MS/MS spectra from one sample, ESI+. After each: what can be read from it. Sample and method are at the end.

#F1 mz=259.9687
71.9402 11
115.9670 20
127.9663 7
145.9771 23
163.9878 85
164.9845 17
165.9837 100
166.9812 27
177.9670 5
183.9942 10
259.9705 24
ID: Likely inorganic or metal-containing ion. Confidence 0.80. RT 10.2 min.

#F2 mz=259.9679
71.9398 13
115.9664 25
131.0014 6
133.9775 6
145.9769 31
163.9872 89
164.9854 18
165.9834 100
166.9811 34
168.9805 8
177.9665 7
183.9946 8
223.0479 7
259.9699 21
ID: Likely inorganic or metal-containing ion. Confidence 0.80. RT 12.2 min.

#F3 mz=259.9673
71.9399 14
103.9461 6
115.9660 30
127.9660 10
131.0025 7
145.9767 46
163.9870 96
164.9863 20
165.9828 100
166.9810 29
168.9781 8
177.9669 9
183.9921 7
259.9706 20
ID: Likely inorganic or metal-containing ion. Confidence 0.80. RT 15.8 min.

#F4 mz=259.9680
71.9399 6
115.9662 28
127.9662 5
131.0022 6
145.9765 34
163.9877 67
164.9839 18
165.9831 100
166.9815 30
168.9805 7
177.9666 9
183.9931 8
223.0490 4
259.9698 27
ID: Likely inorganic or metal-containing ion. Confidence 0.80. RT 13.2 min.

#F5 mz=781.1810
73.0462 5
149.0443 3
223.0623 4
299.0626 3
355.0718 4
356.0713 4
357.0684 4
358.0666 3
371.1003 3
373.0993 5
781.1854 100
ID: Likely siloxane background ion. Confidence 0.95. RT 19.5 min.

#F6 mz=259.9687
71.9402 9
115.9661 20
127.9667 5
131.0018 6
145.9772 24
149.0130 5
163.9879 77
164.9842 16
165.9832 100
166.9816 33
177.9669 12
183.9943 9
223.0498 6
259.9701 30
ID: Likely inorganic or metal-containing ion. Confidence 0.80. RT 11.2 min.

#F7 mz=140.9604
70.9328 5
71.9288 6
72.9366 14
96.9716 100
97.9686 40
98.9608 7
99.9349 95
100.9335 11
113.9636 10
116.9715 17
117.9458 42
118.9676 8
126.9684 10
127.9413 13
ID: Likely inorganic or metal-containing ion. Confidence 0.80. RT 22.9 min.

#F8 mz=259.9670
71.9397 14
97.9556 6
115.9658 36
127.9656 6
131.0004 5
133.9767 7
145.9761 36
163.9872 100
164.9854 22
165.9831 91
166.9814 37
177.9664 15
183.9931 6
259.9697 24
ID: Likely inorganic or metal-containing ion. Confidence 0.80. RT 15.3 min.

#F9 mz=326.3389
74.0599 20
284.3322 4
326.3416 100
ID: Ion C21H44NO+, likely [M+H]+ of C21H43NO; structure open. Likely class: Fatty Acyls. A better scan would help confirm this. Confidence 0.84. RT 18.1 min.
Ranked candidates for C21H43NO [M+H]+: N-decyl-N-methyldecanamide, CCCCCCCCCCN(C)C(=O)CCCCCCCCC 40%; N-decylundecanamide, CCCCCCCCCCNC(=O)CCCCCCCCCC 15%; something else 45%
Assigned peaks: 74.0599 C3H8NO+; 284.3322 C19H42N+ (C2H2O lost); 326.3416 C21H44NO+ (precursor)

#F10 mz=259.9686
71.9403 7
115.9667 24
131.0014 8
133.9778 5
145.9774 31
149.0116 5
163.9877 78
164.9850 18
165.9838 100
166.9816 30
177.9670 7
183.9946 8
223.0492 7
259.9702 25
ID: Likely inorganic or metal-containing ion. Confidence 0.80. RT 9.6 min.

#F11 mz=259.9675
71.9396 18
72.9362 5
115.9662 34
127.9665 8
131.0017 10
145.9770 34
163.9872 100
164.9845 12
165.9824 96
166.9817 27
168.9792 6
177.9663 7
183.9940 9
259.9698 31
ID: Likely inorganic or metal-containing ion. Confidence 0.80. RT 14.7 min.

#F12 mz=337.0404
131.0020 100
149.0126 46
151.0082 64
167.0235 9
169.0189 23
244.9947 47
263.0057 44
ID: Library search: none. Ranked ion formulas (unconfirmed): C15H14ClN2O3S+ (97% of fragment height). RT 10.6 min.

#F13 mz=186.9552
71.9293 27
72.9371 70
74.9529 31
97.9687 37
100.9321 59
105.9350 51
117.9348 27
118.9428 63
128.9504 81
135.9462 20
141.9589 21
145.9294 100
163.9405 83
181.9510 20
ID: Likely inorganic or metal-containing ion. Confidence 0.80. RT 24.0 min.

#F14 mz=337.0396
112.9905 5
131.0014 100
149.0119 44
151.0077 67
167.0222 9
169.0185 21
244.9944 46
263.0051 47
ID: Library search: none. Ranked ion formulas (unconfirmed): C15H14ClN2O3S+ (100% of fragment height). RT 12.4 min.

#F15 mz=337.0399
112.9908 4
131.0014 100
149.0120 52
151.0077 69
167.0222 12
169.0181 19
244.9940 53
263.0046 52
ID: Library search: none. Ranked ion formulas (unconfirmed): C15H14ClN2O3S+ (91% of fragment height). RT 12.0 min.

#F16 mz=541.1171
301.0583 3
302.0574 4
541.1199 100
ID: Likely siloxane background ion. A better scan would help confirm this. Confidence 0.93. RT 20.3 min.

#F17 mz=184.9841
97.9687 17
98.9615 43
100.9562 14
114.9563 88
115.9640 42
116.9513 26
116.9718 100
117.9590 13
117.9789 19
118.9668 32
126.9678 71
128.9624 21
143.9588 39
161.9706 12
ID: Likely inorganic or metal-containing ion. Confidence 0.80. RT 22.9 min.

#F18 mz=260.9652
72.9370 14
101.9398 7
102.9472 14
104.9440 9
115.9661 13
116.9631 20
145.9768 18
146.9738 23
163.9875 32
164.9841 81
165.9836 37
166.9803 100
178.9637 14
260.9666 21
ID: Likely inorganic or metal-containing ion. Confidence 0.80. RT 23.4 min.

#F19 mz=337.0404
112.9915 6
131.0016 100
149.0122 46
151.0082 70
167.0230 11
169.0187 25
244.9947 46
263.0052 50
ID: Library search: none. Ranked ion formulas (unconfirmed): C15H14ClN2O3S+ (94% of fragment height). RT 9.1 min.

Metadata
Instrument: impact
Run type: blank
Project: Burkholderia trimethoprim LB
MassIVE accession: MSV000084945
